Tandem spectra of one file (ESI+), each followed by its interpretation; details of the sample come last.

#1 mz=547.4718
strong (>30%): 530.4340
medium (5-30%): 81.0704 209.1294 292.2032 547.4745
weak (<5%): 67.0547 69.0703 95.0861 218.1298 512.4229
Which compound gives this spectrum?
Ion formula C35H63O4+; adduct and structure open. This scan alone may not settle the call. The spectrum may be mixed. RT 1.1 min. Energy setting: 35.

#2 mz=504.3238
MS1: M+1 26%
strong (>30%): 263.0477 [C13H12O4P+] 319.1109 [C17H20O4P+ loss of C12H27N] 375.1734 [C21H28O4P+ loss of C8H19N] 407.3386 431.2372 [C25H36O4P+ loss of C4H11N] 487.2990 [C29H44O4P+ loss of NH3]
medium (5-30%): 57.0703 [C4H9+] 89.0600 123.1172 [C9H15+] 133.1015 [C10H13+]
Which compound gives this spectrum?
[M+NH4]+ of C29H43O4P; best candidate, uncertain: CC(C)(C)c1cc2c(c(C(C)(C)C)c1)OP(=O)(O)Oc1c(cc(C(C)(C)C)cc1C(C)(C)C)C2. This scan alone may not settle the call. RT 1.0 min. Energy setting: 35.
Ranked candidates for C29H43O4P [M+NH4]+: CC(C)(C)c1cc2c(c(C(C)(C)C)c1)OP(=O)(O)Oc1c(cc(C(C)(C)C)cc1C(C)(C)C)C2 0.57 | something else 0.43

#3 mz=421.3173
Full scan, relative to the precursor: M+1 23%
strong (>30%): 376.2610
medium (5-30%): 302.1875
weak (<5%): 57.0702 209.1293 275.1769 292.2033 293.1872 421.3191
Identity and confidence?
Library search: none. Formula candidates: C23H41N4O3+ (score 0.81, explains 84%). If right, neutral C23H40N4O3, [M+H]+. Assuming C23H41N4O3+: assigned ions: 376.2610 C21H34N3O3+, 209.1293 C11H17N2O2+, 57.0702 C4H9+. Losses from the precursor: C2H7N to 376.2610. RT 1.2 min. Energy setting: 35.

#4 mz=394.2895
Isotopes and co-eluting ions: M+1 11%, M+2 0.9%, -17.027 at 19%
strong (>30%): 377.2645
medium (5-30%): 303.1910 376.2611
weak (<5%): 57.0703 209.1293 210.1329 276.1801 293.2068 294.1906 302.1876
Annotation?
Ion formula probably C21H37N4O3+. The selected precursor is its M+1 isotope peak. RT 1.2 min. Energy setting: 35.

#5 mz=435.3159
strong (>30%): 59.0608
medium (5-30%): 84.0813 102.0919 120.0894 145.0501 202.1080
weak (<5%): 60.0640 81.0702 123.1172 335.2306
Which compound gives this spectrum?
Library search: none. Formula candidates: C24H43N4OS+ (score 0.21, explains 61%). The spectrum may be mixed. RT 1.2 min. Energy setting: 35.

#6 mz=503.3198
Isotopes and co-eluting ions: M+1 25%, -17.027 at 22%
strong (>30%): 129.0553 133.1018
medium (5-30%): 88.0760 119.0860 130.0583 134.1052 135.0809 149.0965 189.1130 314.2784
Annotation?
[M+NH4]+ of C29H40O6, probably CCCc1ccc(C2OC(C(O)CO)C3OC(c4ccc(CCC)cc4)OC(CCC)C3O2)cc1. Likely class: Benzene and substituted derivatives. The selected precursor is its M+1 isotope peak. RT 1.2 min. Energy setting: 35.

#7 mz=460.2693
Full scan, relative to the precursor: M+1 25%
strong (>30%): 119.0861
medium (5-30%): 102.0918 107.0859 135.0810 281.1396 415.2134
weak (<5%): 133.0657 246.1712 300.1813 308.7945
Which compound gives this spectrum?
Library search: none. Formula candidates: C26H38NO6+ (score 0.89, explains 83%). Assuming C26H38NO6+: main product ions: 415.2134 C24H31O6+, 300.1813 C15H26NO5+, 281.1396 C15H21O5+, 246.1712 C12H24NO4+, 135.0810 C9H11O+, 119.0861 C9H11+, 107.0859 C8H11+, 102.0918 C5H12NO+. Losses from the precursor: C2H7N to 415.2134. RT 1.2 min. Energy setting: 35.

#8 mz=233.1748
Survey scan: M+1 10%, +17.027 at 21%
strong (>30%): 57.0339 [C3H5O+ loss of C9H20O3]
medium (5-30%): 59.0494 [C3H7O+ loss of C9H18O3] 69.9522 94.0376 108.0615 151.8832 171.2157 195.9414 205.8293
Which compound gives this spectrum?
Ion formula probably C12H25O4+. RT 1.0 min. Energy setting: 35.

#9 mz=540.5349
strong (>30%): 256.2644 [C16H34NO+] 540.5372 [C34H70NO3+ precursor]
medium (5-30%): 71.0860 [C5H11+] 89.0602 102.0919 [C5H12NO+] 133.0865 283.2642 [C18H35O2+] 284.2959 [C18H38NO+] 311.2957 [C20H39O2+] 523.4229
Annotation?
Ion formula probably C34H70NO3+. The spectrum may be mixed. RT 1.1 min. Energy setting: 35.

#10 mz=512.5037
strong (>30%): 256.2645 [C16H34NO+] 283.2643 [C18H35O2+] 340.2942 512.5060 [C32H66NO3+ precursor]
medium (5-30%): 57.0702 [C4H9+] 71.0860 [C5H11+] 89.0602 339.2908 341.3070 [C21H41O3+ loss of C11H25N] 414.2177
What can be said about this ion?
Ion formula probably C32H66NO3+. This scan alone may not settle the call. The spectrum may be mixed. RT 1.2 min. Energy setting: 35.

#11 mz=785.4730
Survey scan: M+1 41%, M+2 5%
strong (>30%): 210.9776 [C3H9KO6P+] 785.4761 [C40H75KO10P+ precursor]
medium (5-30%): 59.0495 [C3H7O+] 376.2611 [C23H36O4+•] 377.2642 575.5055 [C37H67O4+] 613.4606
weak (<5%): 81.0702 95.0859 295.1306
Identity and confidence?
Ion formula probably C40H75KO10P+. RT 1.0 min. Energy setting: 35.

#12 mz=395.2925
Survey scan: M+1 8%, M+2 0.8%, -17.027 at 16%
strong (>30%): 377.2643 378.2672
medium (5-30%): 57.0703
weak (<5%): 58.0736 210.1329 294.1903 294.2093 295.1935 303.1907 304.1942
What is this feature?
Ion formula probably C21H37N4O3+. The selected precursor is its M+2 isotope peak. RT 1.2 min. Energy setting: 35.

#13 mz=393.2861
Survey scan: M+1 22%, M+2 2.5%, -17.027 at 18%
strong (>30%): 376.2611 [C21H34N3O3+ loss of NH3]
medium (5-30%): 302.1874
weak (<5%): 209.1293 [C11H17N2O2+ loss of C10H20N2O] 275.1764 292.2031 293.1871 [C16H25N2O3+ loss of C5H12N2]
Which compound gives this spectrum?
[M+NH4]+ of C21H33N3O3; best candidate, uncertain: CC(C)(C)C(=O)Nc1cc(NC(=O)C(C)(C)C)cc(NC(=O)C(C)(C)C)c1. Likely class: Benzene and substituted derivatives. RT 1.2 min. Energy setting: 35.
Ranked candidates for C21H33N3O3 [M+NH4]+: CC(C)(C)C(=O)Nc1cc(NC(=O)C(C)(C)C)cc(NC(=O)C(C)(C)C)c1 0.66 | N-[3,5-bis(2-methylbutanoylamino)phenyl]-2-methylbutanamide, CCC(C)C(=O)Nc1cc(NC(=O)C(C)CC)cc(NC(=O)C(C)CC)c1 0.05 | something else 0.29

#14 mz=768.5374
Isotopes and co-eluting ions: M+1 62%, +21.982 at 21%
strong (>30%): 376.2610 [C21H34N3O3+]
medium (5-30%): 102.0919 [C5H12NO+] 184.1703 [C11H22NO+] 393.2876 [C21H37N4O3+] 768.5399 [C42H70N7O6+ precursor]
weak (<5%): 84.0812 [C5H10N+] 202.1082 293.1872 302.1859 385.2710
Identity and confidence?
Ion formula probably C42H70N7O6+. Another ion of the same compound would help confirm this. RT 1.2 min. Energy setting: 35.

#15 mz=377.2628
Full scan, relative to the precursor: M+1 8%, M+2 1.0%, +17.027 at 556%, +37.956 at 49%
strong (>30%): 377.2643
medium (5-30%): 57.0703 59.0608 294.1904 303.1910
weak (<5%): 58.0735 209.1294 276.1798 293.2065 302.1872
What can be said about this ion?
[M+H]+ of C21H33N3O3; best candidate, uncertain: CC(C)(C)C(=O)Nc1cc(NC(=O)C(C)(C)C)cc(NC(=O)C(C)(C)C)c1. Likely class: Benzene and substituted derivatives. The selected precursor is its M+1 isotope peak. RT 1.2 min. Energy setting: 35.

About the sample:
Organism or sample type: Vibrio cholerae
Mass spectrometer: Thermo Fusion Orbitrap
Study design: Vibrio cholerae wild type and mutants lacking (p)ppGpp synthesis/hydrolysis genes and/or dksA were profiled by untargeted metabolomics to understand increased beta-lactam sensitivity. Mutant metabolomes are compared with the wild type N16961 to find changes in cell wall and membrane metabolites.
Method: hilic pos
Strain: N16961 background
Material: bacterial cells
This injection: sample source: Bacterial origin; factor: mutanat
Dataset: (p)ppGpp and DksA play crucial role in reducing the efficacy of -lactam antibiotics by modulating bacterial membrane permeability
